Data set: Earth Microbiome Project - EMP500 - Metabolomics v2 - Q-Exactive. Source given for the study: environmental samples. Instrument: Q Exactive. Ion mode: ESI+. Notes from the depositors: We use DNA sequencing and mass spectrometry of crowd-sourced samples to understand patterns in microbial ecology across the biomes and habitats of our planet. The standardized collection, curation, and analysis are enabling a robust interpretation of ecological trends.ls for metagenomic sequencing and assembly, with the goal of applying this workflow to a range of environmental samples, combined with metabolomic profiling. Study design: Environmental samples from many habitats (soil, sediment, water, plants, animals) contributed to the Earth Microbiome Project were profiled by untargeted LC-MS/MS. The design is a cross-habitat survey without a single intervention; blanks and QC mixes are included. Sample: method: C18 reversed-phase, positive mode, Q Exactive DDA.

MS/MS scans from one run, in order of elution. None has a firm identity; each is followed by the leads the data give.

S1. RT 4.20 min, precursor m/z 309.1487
strong (>30%): 81.0701 [C6H9+] 93.0698 [C7H9+] 95.0854 [C7H11+] 99.0439 [C5H7O2+] 105.0696 [C8H9+] 107.0491 [C7H7O+] 107.0854 [C8H11+] 111.0805 [C7H11O+ (loss of C13H10O2)] 119.0855 [C9H11+ (loss of C11H10O3)] 121.1010 [C9H13+ (loss of C11H8O3)] 123.0803 [C8H11O+ (loss of C12H10O2)] 133.0647 [C9H9O+ (loss of C11H12O2)] 137.0596 [C8H9O2+ (loss of C12H12O)] 147.0440 [C9H7O2+ (loss of C11H14O)] 147.0803 [C10H11O+ (loss of C10H10O2)] 161.0596 [C10H9O2+ (loss of C10H12O)] 162.0675 [C10H10O2+•] 185.0961 [C13H13O+ (loss of C7H8O2)] 229.0862 [C14H13O3+ (loss of C6H8)] 235.0751 [C16H11O2+ (loss of C4H10O)] 273.1847 291.1936 309.1458 [C20H21O3+ precursor]
medium (5-30%): 67.0545 [C5H7+] 109.0648 [C7H9O+] 131.0853 [C10H11+ (loss of C10H10O3)] 133.1007 [C10H13+ (loss of C10H8O3)] 137.0960 [C9H13O+ (loss of C11H8O2)]
Result: Ion formula probably C20H21O3+. Confidence 0.81.

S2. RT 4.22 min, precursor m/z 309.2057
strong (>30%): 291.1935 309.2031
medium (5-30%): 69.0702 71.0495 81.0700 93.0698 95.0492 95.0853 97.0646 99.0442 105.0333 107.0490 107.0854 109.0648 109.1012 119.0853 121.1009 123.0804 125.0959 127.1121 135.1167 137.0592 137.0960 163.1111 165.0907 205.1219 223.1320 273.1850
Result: Mass differences fit 2 H2O to 273.1850. Small ions: 137.0960 C9H13O+, 135.1167 C10H15+, 127.1121 C8H15O+, 125.0959 C8H13O+, 123.0804 C8H11O+, 121.1009 C9H13+, 119.0853 C9H11+, 109.1012 C8H13+, 109.0648 C7H9O+, 107.0854 C8H11+, 107.0490 C7H7O+, 99.0442 C5H7O2+, 97.0646 C6H9O+, 95.0853 C7H11+, 95.0492 C6H7O+, 93.0698 C7H9+, 81.0700 C6H9+, 71.0495 C4H7O+, 69.0702 C5H9+.

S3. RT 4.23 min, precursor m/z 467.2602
strong (>30%): 251.1253 [C12H20NaO4+]
medium (5-30%): 123.0418 [C5H8NaO2+] 167.0680 [C7H12NaO3+] 233.1151 [C12H18NaO3+] 265.1416 [C13H22NaO4+] 291.1567 [C15H24NaO4+ (loss of C8H16O4)] 293.1360 [C14H22NaO5+ (loss of C9H18O3)] 309.1666 [C15H26NaO5+ (loss of C8H14O3)] 351.1779 [C17H28NaO6+ (loss of C6H12O2)] 467.2641 [C23H40NaO8+ precursor]
weak (<5%): 59.0496 81.0699 83.0493 95.0854 99.0434 101.0597 109.1010 111.0419 121.0282 121.0649 121.1009 125.0962 131.0851 133.1003 139.0388 139.0499 195.0991 325.1610
Result: Ion formula probably C23H40NaO8+. Confidence 0.70.

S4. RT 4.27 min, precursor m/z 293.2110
strong (>30%): 95.0491 [C6H7O+ (loss of C12H22O2)] 151.1117 [C10H15O+ (loss of C8H14O2)] 275.1986 293.2112 [C18H29O3+ precursor]
medium (5-30%): 55.0547 [C4H7+] 67.0546 [C5H7+] 69.0702 [C5H9+] 79.0543 [C6H7+] 81.0700 [C6H9+] 83.0856 [C6H11+] 91.0542 [C7H7+] 93.0699 [C7H9+] 95.0855 [C7H11+ (loss of C11H18O3)] 105.0698 [C8H9+ (loss of C10H20O3)] 107.0855 [C8H11+ (loss of C10H18O3)] 109.1012 [C8H13+ (loss of C10H16O3)] 119.0854 [C9H11+ (loss of C9H18O3)] 121.1011 [C9H13+ (loss of C9H16O3)] 123.0805 [C8H11O+ (loss of C10H18O2)] 131.0855 [C10H11+ (loss of C8H18O3)] 133.1011 [C10H13+ (loss of C8H16O3)] 145.1012 [C11H13+ (loss of C7H16O3)] 147.1169 [C11H15+ (loss of C7H14O3)] 149.0960 [C10H13O+ (loss of C8H16O2)] 159.1167 [C12H15+ (loss of C6H14O3)] 163.1115 [C11H15O+ (loss of C7H14O2)] 177.1272 [C12H17O+ (loss of C6H12O2)] 257.1899 [C18H25O+ (loss of 2 H2O)]
Result: Composition C18H29O3+; not identified further. Confidence 1.00.

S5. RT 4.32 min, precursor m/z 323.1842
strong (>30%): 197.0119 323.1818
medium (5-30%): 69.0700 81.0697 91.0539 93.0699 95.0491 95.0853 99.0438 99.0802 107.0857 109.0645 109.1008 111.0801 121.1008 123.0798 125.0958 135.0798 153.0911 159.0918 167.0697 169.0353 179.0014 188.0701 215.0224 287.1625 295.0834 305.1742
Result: Mass differences fit H2O to 305.1742, 2 H2O to 287.1625. Small ions: 159.0918 C10H11N2+, 153.0911 C9H13O2+, 125.0958 C8H13O+, 121.1008 C9H13+, 111.0801 C7H11O+, 109.1008 C8H13+, 109.0645 C7H9O+, 107.0857 C8H11+, 99.0802 C6H11O+, 99.0438 C5H7O2+, 95.0853 C7H11+, 95.0491 C6H7O+, 93.0699 C7H9+, 91.0539 C7H7+, 81.0697 C6H9+, 69.0700 C5H9+.

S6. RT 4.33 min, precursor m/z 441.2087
strong (>30%): 441.2070 [C20H34NaO9+ precursor]
medium (5-30%): 197.0780 [C8H14NaO4+] 211.0939 [C9H16NaO4+] 253.1048 [C11H18NaO5+ (loss of C9H16O4)] 267.1200 [C12H20NaO5+ (loss of C8H14O4)]
weak (<5%): 55.0546 [C4H7+] 67.0545 [C5H7+] 69.0699 [C5H9+] 81.0699 [C6H9+] 83.0856 [C6H11+] 93.0696 [C7H9+] 97.1012 [C7H13+] 105.0693 [C8H9+] 107.0852 [C8H11+] 109.1007 [C8H13+] 111.0799 [C7H11O+] 125.0959 [C8H13O+] 133.1003 [C10H13+] 135.0805 [C9H11O+] 147.0434 [C9H7O2+] 157.0851 [C8H13O3+] 171.1014 [C9H15O3+] 175.0967 [C8H15O4+] 177.0539 [C10H9O3+] 189.1123 [C9H17O4+] 189.1261 231.1234 [C11H19O5+] 245.1373 [C12H21O5+ (loss of C8H13NaO4)]
Result: Ion formula probably C20H34NaO9+.

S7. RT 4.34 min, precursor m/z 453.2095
strong (>30%): 209.0782 [C9H14NaO4+] 453.2090 [C21H34NaO9+ precursor]
medium (5-30%): 125.0957 [C8H13O+] 170.1540 171.1574 189.1120 [C9H17O4+] 265.1047 [C12H18NaO5+ (loss of C9H16O4)] 267.1203 [C12H20NaO5+ (loss of C9H14O4)]
weak (<5%): 55.0547 70.0654 79.0544 81.0701 83.0857 95.0496 95.0853 [C7H11+] 97.1012 [C7H13+] 107.0853 [C8H11+] 109.0652 109.1011 123.0801 [C8H11O+] 125.0594 133.1009 [C10H13+] 137.0952 143.1061 149.0960 171.1011 211.0937 [C9H16NaO4+] 245.1378 [C12H21O5+]
Result: C21H34NaO9+; most likely C21H34O9 as [M+Na]+. No structure assigned. Confidence 0.87.

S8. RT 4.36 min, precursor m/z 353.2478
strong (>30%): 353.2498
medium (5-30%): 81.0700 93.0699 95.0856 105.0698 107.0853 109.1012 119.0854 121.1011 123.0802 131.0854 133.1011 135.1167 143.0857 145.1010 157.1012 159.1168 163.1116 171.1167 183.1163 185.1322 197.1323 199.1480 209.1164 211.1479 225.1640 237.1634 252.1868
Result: Small ions: 171.1167 C13H15+, 163.1116 C11H15O+, 159.1168 C12H15+, 157.1012 C12H13+, 145.1010 C11H13+, 143.0857 C11H11+, 135.1167 C10H15+, 133.1011 C10H13+, 131.0854 C10H11+, 123.0802 C8H11O+, 121.1011 C9H13+, 119.0854 C9H11+, 109.1012 C8H13+, 107.0853 C8H11+, 105.0698 C8H9+, 95.0856 C7H11+, 93.0699 C7H9+, 81.0700 C6H9+.

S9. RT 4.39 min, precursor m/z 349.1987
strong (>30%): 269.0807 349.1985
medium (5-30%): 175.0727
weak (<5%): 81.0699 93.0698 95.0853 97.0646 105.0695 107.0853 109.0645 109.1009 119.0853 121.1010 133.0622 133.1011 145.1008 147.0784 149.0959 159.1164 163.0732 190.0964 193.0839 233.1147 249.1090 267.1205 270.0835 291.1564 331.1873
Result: Ion formula probably C18H30NaO5+. A better scan would help confirm this.

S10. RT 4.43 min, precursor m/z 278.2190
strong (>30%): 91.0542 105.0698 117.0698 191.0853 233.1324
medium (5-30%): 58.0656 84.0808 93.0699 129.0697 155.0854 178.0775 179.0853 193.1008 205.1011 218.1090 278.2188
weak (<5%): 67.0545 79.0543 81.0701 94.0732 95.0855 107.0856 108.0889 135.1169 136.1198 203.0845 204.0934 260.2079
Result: Small ions: 84.0808 C5H10N+, 58.0656 C3H8N+.

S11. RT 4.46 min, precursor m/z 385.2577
strong (>30%): 55.0548 [C4H7+] 67.0545 [C5H7+] 71.0858 [C5H11+] 81.0701 [C6H9+] 83.0856 [C6H11+] 93.0698 [C7H9+] 95.0855 [C7H11+] 97.1012 [C7H13+] 99.0804 [C6H11O+] 107.0855 [C8H11+] 109.1011 [C8H13+] 125.0959 [C8H13O+] 173.1171 [C9H17O3+] 293.2108 [C18H29O3+ (loss of C3H8O3)]
medium (5-30%): 69.0702 [C5H9+] 79.0543 [C6H7+] 81.0335 [C5H5O+] 83.0493 [C5H7O+] 111.0804 [C7H11O+] 119.0851 [C9H11+] 121.1013 [C9H13+] 139.1116 [C9H15O+] 147.1164 [C11H15+] 155.1064 [C9H15O2+] 193.1219 [C12H17O2+ (loss of C9H20O4)] 229.1429 [C12H21O4+ (loss of C9H16O2)] 275.1998 [C18H27O2+ (loss of C3H10O4)] 385.2624 [C21H37O6+ precursor]
Result: Tentatively the lipid MG 18:3;O2 (C21H36O6, [M+H]+). Confidence 0.61.

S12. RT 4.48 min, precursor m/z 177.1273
strong (>30%): 145.0283 159.1169 [C12H15+ (loss of H2O)] 177.1273 [C12H17O+ precursor]
medium (5-30%): 67.0546 [C5H7+ (loss of C7H10O)] 69.0702 [C5H9+ (loss of C7H8O)] 79.0543 [C6H7+ (loss of C6H10O)] 81.0700 [C6H9+ (loss of C6H8O)] 89.0386 [C7H5+ (loss of C5H12O)] 91.0543 [C7H7+ (loss of C5H10O)] 93.0699 [C7H9+ (loss of C5H8O)] 95.0492 [C6H7O+ (loss of C6H10)] 95.0855 [C7H11+ (loss of C5H6O)] 105.0698 [C8H9+ (loss of C4H8O)] 107.0855 [C8H11+ (loss of C4H6O)] 117.0335 117.0698 [C9H9+ (loss of C3H8O)] 119.0854 [C9H11+ (loss of C3H6O)] 121.0647 [C8H9O+ (loss of C4H8)] 121.1012 [C9H13+ (loss of C3H4O)] 131.0854 [C10H11+ (loss of C2H6O)] 133.1011 [C10H13+ (loss of C2H4O)] 135.0803 [C9H11O+ (loss of C3H6)] 135.1165 [C10H15+ (loss of C2H2O)] 149.0597 149.0957 [C10H13O+ (loss of C2H4)] 149.1324 [C11H17+ (loss of CO)]
weak (<5%): 106.0413 107.0492 [C7H7O+ (loss of C5H10)]
Result: Composition C12H17O+; not identified further. Confidence 1.00.

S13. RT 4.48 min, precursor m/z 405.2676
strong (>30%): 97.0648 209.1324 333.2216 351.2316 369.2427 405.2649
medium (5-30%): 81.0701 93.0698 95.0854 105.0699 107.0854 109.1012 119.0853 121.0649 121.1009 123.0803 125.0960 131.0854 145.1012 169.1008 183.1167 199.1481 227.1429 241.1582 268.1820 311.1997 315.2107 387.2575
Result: Mass differences fit H2O to 387.2575. Small ions: 169.1008 C13H13+, 145.1012 C11H13+, 131.0854 C10H11+, 125.0960 C8H13O+, 123.0803 C8H11O+, 121.1009 C9H13+, 121.0649 C8H9O+, 119.0853 C9H11+, 109.1012 C8H13+, 107.0854 C8H11+, 105.0699 C8H9+, 97.0648 C6H9O+, 95.0854 C7H11+, 93.0698 C7H9+, 81.0701 C6H9+.

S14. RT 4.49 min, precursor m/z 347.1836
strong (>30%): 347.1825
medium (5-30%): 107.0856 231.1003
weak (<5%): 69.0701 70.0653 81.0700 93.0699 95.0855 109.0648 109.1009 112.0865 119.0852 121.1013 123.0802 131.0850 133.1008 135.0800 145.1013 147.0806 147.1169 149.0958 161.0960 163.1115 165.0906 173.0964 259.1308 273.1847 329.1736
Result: Mass differences fit H2O to 329.1736. Small ions: 163.1115 C11H15O+, 149.0958 C10H13O+, 147.1169 C11H15+, 145.1013 C11H13+, 135.0800 C9H11O+, 133.1008 C10H13+, 131.0850 C10H11+, 123.0802 C8H11O+, 121.1013 C9H13+, 119.0852 C9H11+, 112.0865 C5H10N3+, 109.1009 C8H13+, 109.0648 C7H9O+, 107.0856 C8H11+, 95.0855 C7H11+, 93.0699 C7H9+, 81.0700 C6H9+, 70.0653 C4H8N+, 69.0701 C5H9+.

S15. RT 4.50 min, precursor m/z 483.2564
strong (>30%): 123.0415 [C5H8NaO2+] 483.2546 [C23H40NaO9+ precursor]
medium (5-30%): 59.0496 [C3H7O+] 80.0233 81.0699 [C6H9+] 83.0492 [C5H7O+] 99.0438 [C5H7O2+] 107.0853 [C8H11+] 125.0960 [C8H13O+] 167.0680 [C7H12NaO3+] 267.1203 [C12H20NaO5+]
weak (<5%): 73.9762 79.0542 89.0601 [C4H9O2+] 93.0701 [C7H9+] 95.0857 101.0596 [C5H9O2+] 107.8966 109.1008 [C8H13+] 119.0858 [C9H11+] 137.0958 149.8562 163.0753 [C10H11O2+] 199.1103 238.0315 239.1255 323.1475
Result: Ion formula probably C23H40NaO9+. This ion alone may not settle the call. Confidence 0.75.

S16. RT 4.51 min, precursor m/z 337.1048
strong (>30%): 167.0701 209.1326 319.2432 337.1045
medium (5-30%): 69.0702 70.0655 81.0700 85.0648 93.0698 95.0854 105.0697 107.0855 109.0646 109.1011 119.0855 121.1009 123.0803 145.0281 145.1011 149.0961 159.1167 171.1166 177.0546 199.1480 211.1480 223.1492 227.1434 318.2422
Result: Small ions: 171.1166 C13H15+, 159.1167 C12H15+, 149.0961 C10H13O+, 145.1011 C11H13+, 123.0803 C8H11O+, 121.1009 C9H13+, 119.0855 C9H11+, 109.1011 C8H13+, 109.0646 C7H9O+, 107.0855 C8H11+, 105.0697 C8H9+, 95.0854 C7H11+, 93.0698 C7H9+, 85.0648 C5H9O+, 81.0700 C6H9+, 70.0655 C4H8N+, 69.0702 C5H9+.

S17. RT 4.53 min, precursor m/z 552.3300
strong (>30%): 104.1069 [C5H14NO+] 184.0732 [C5H15NO4P+]
medium (5-30%): 60.0812 [C3H10N+] 86.0965 [C5H12N+] 124.9995 [C2H6O4P+]
weak (<5%): 412.2087 452.2402 516.3080 534.3207 552.3285 [C26H51NO9P+ precursor]
Result: Tentatively the lipid LPC 18:2;O2 (C26H50NO9P, [M+H]+). Confidence 0.91.

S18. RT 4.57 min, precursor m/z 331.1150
strong (>30%): 331.1152 [C16H20NaO6+ precursor]
medium (5-30%): 99.0440 [C5H7O2+] 147.1168 [C11H15+ (loss of C5H5NaO6)] 315.0490
weak (<5%): 60.0448 71.0493 [C4H7O+] 81.0698 [C6H9+] 93.0698 [C7H9+] 95.0490 [C6H7O+] 95.0854 [C7H11+] 97.0646 [C6H9O+] 105.0699 [C8H9+] 107.0855 [C8H11+] 109.0647 [C7H9O+] 119.0854 [C9H11+] 121.0646 [C8H9O+] 121.1006 [C9H13+] 123.0419 [C5H8NaO2+] 131.0850 [C10H11+] 132.0544 133.1009 [C10H13+ (loss of C6H7NaO6)] 145.1007 [C11H13+ (loss of C5H7NaO6)] 149.0962 [C10H13O+ (loss of C6H7NaO5)] 157.1010 [C12H13+ (loss of C4H7NaO6)] 175.0726 [C9H12NaO2+ (loss of C7H8O4)] 175.1116 [C12H15O+ (loss of C4H5NaO5)] 270.0525 316.0583
Result: C16H20NaO6+; most likely C16H20O6 as [M+Na]+. No structure assigned. Confidence 0.76.

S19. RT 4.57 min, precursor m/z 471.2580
strong (>30%): 83.0856 [C6H11+] 97.1011 [C7H13+] 107.0854 [C8H11+] 121.1011 [C9H13+] 125.0961 [C8H13O+] 135.1167 [C10H15+] 139.1121 [C9H15O+] 145.1006 [C11H13+] 163.1115 [C11H15O+] 181.1222 [C11H17O2+] 189.1121 [C9H17O4+] 227.0591 227.1274 [C12H19O4+] 245.0697 245.1379 [C12H21O5+] 263.0799 301.0962 471.2583 [C24H39O9+ precursor]
medium (5-30%): 55.0547 [C4H7+] 67.0545 [C5H7+] 69.0702 [C5H9+] 79.0544 [C6H7+] 81.0700 [C6H9+] 93.0699 [C7H9+] 95.0855 [C7H11+] 111.0440 [C6H7O2+] 119.0850 [C9H11+] 191.1067 [C12H15O2+]
Result: C24H39O9+; most likely C24H38O9 as [M+H]+. No structure assigned. Confidence 0.76.
